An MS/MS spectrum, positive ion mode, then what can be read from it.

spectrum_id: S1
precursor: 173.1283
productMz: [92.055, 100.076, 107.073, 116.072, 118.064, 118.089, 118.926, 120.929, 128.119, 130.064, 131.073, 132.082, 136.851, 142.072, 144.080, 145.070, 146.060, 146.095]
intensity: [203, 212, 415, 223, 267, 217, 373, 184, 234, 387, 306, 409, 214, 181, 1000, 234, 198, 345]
Tentative composition C8H17N2O2+. This ion alone may not settle the call. Some main peaks are unassigned, so the spectrum may be mixed. Eluted at 0.6 min.

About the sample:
Source: Homo sapiens
MS platform: maXis
Study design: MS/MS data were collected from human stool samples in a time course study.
Sample: method: maXis instrument, MS/MS; material: stool
Study: Human Stool Study from Human Stool
